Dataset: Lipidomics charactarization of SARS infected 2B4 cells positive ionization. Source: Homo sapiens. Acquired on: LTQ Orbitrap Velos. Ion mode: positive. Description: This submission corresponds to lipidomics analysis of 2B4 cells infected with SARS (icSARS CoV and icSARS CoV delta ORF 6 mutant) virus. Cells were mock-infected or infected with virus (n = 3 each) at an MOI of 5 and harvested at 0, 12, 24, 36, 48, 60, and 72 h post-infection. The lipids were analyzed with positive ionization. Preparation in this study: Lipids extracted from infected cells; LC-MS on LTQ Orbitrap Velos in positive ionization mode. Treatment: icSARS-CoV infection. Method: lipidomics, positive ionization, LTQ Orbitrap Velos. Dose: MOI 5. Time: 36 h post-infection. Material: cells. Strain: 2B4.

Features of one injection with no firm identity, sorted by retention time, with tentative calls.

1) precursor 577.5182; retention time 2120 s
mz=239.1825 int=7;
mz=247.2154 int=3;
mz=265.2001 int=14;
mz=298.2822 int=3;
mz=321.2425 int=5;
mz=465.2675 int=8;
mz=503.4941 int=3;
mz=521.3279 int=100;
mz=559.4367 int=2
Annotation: Tentative composition C37H69O4+. This scan alone may not settle the call. Much of the strong signal is not assigned to this ion.

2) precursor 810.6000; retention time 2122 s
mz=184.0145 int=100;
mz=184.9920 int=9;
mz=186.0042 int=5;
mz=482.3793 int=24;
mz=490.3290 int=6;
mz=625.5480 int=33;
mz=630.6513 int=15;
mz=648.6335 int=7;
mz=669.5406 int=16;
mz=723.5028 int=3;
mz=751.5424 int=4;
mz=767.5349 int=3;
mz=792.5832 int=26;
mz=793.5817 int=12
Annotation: Tentative composition C46H85NO8P+.
Peak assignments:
  m/z 184.0145 C7H7NO3P+
  m/z 490.3290 C25H49NO6P+
  m/z 630.6513 C43H84NO+ (C3HO7P lost)

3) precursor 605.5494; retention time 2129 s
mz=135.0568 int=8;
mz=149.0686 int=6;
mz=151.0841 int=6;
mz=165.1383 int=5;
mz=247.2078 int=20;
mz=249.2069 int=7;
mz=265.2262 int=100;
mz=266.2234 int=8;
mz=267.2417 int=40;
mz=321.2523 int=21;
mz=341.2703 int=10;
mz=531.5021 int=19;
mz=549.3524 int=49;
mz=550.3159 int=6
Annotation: Tentative composition C39H73O4+. This scan alone may not settle the call.

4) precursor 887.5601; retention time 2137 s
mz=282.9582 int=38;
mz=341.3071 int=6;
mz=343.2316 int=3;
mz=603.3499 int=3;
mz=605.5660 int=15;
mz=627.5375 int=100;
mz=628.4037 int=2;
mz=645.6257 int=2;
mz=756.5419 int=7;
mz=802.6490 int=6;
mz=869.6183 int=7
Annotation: Composition C45H85NaO13P+; not identified further. This scan alone may not settle the call.

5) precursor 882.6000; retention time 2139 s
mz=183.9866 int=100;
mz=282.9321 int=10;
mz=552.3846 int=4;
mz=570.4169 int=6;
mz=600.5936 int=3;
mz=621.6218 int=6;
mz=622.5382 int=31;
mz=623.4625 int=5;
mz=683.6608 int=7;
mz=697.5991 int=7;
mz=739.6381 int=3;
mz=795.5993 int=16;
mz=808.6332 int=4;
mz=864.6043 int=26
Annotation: Tentative composition C52H85NO8P+. This scan alone may not settle the call.

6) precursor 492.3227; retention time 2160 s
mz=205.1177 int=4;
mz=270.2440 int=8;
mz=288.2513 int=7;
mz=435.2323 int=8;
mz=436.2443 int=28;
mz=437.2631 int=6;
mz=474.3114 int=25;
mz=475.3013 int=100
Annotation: Tentative composition C28H47NO4P+. Another ion of the same compound would help confirm this.

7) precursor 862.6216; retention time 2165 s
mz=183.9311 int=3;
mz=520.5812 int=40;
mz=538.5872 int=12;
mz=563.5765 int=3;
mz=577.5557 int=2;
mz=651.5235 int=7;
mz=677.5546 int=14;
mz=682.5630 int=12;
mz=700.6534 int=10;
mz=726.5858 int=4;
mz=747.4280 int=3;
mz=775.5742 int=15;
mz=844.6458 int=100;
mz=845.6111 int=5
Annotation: Tentative composition C46H88NO13+. Much of the strong signal is not assigned to this ion.

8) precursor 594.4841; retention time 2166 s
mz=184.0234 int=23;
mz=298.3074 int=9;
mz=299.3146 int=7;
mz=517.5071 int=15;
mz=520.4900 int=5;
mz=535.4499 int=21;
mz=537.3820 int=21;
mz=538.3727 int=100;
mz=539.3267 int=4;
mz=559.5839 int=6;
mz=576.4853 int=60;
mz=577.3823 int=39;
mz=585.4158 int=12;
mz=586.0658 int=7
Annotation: Tentative composition C32H69NO6P+. This scan alone may not settle the call. Much of the strong signal is not assigned to this ion.

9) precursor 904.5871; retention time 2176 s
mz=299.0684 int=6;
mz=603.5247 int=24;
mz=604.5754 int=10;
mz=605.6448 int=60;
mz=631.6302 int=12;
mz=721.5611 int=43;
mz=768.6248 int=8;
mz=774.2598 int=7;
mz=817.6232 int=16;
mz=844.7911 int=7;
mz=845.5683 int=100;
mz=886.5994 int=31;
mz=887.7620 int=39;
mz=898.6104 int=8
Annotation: Tentative composition C47H87NO13P+. This scan alone may not settle the call.

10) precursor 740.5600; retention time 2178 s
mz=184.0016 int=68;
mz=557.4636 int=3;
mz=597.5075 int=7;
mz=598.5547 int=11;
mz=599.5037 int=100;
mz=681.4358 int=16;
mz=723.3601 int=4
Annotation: Tentative composition C42H79NO7P+. Confidence 0.58.
Peak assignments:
  m/z 598.5547 C40H72NO2+ (C2H7O5P lost)
  m/z 599.5037 C39H67O4+ (C3H12NO3P lost)

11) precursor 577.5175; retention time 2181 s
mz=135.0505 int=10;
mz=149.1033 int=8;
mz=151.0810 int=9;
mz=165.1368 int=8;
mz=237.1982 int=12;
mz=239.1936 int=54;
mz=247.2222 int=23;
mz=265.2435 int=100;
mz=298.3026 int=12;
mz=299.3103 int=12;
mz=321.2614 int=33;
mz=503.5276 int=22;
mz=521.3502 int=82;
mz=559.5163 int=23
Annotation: Composition C37H69O4+; not identified further. This scan alone may not settle the call. Much of the strong signal is not assigned to this ion.

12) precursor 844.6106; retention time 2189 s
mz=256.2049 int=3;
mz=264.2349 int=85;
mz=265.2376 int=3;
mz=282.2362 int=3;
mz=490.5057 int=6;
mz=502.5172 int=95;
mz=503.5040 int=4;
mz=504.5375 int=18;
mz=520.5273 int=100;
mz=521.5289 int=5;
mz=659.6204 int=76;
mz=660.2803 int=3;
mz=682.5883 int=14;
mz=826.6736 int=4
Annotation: Composition C46H86NO12+; not identified further. This scan alone may not settle the call.

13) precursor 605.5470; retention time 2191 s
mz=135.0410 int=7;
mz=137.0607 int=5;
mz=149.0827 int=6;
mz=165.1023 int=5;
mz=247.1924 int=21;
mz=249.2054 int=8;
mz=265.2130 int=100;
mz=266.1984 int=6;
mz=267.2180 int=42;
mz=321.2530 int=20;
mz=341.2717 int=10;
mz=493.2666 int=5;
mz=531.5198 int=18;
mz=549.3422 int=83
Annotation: Tentative composition C39H73O4+. Much of the strong signal is not assigned to this ion.

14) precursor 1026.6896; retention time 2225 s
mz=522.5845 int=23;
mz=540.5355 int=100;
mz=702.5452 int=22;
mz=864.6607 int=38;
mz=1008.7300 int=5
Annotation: Tentative composition C52H100NO18+. This scan alone may not settle the call. Much of the strong signal is not assigned to this ion.

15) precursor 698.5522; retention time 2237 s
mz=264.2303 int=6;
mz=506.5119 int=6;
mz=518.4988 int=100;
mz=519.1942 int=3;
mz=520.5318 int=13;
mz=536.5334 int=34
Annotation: Tentative composition C40H76NO8+. This scan alone may not settle the call.

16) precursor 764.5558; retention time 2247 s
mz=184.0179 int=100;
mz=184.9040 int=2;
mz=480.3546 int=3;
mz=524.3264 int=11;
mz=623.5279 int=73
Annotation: Tentative composition C44H79NO7P+. This scan alone may not settle the call. Much of the strong signal is not assigned to this ion.

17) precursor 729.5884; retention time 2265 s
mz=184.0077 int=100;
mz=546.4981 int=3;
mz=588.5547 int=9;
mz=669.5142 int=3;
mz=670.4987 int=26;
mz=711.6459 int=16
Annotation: C41H82N2O6P+; most likely C41H81N2O6P as [M+H]+. No structure assigned. This scan alone may not settle the call. Confidence 0.80.

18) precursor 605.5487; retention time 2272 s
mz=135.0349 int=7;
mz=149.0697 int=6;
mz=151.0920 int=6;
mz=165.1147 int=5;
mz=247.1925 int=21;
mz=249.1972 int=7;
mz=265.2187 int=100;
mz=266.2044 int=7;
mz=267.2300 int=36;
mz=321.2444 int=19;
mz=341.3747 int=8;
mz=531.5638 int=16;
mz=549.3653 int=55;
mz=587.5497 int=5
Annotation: Composition C39H73O4+; not identified further. This scan alone may not settle the call.

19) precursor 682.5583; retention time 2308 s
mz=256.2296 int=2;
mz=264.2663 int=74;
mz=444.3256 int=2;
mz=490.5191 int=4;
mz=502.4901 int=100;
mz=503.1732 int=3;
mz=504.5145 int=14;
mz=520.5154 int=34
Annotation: Tentative composition C40H76NO7+. This scan alone may not settle the call.

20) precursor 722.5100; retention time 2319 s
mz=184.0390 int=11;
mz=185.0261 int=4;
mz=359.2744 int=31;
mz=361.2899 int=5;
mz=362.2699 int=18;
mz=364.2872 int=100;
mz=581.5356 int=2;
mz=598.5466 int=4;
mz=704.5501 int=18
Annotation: Tentative composition C41H73NO7P+. This scan alone may not settle the call. Confidence 0.83.
Peak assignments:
  m/z 184.0390 C11H6NO2+
  m/z 359.2744 C27H35+
  m/z 361.2899 C27H37+
  m/z 362.2699 C22H36NO3+

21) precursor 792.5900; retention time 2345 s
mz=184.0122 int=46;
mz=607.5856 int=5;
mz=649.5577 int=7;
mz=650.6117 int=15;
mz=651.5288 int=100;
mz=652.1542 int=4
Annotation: Tentative composition C46H83NO7P+. This scan alone may not settle the call. Confidence 0.64.
Peak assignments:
  m/z 649.5577 C44H73O3+ (C2H10NO4P lost)
  m/z 651.5288 C36H76O7P+ (C10H7N lost)

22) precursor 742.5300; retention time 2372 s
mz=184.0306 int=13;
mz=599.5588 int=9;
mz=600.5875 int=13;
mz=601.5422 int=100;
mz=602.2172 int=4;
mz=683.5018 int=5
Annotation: Tentative composition C39H78NNaO8P+. This scan alone may not settle the call. Confidence 0.66.
Peak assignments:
  m/z 599.5588 C37H75O5+ (C2H3NNaO3P lost)
  m/z 683.5018 C39H72O7P+ (H6NNaO lost)

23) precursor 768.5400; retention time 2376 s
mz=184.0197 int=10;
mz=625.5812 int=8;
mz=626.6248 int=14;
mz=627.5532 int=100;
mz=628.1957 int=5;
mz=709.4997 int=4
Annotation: Tentative composition C43H77NO8P+. The selected precursor is its M+2 isotope peak.

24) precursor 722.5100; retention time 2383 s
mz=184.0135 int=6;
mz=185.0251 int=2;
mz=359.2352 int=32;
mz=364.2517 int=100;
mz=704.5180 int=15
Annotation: Composition C41H73NO7P+; not identified further. Class: Glycerophospholipids. This scan alone may not settle the call. Confidence 0.93.

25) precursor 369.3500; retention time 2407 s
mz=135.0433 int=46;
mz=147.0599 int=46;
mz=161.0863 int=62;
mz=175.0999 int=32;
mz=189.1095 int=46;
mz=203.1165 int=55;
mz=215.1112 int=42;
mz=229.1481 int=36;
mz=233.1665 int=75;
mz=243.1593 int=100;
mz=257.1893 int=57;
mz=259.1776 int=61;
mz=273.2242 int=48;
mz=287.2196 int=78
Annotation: Composition C27H45+; not identified further. This scan alone may not settle the call. Much of the strong signal is not assigned to this ion.

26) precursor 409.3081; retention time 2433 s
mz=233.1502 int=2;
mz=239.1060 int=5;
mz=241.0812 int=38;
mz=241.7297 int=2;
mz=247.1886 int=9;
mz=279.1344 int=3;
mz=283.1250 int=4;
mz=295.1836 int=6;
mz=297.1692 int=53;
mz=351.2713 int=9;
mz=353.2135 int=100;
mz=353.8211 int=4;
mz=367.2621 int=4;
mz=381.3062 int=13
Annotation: Tentative composition C28H41O2+. This scan alone may not settle the call. Much of the strong signal is not assigned to this ion.

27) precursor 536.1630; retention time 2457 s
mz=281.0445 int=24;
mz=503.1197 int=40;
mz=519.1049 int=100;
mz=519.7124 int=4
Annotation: Likely siloxane background ion. This scan alone may not settle the call. Confidence 0.93.

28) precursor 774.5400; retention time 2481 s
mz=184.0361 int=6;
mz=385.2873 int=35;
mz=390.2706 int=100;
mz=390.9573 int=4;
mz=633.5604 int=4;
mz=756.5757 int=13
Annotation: Tentative composition C45H77NO7P+. This scan alone may not settle the call.

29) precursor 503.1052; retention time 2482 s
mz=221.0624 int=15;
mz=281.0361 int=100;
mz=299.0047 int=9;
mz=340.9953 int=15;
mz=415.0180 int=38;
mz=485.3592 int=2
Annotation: Likely siloxane background ion. This scan alone may not settle the call. Confidence 0.93.
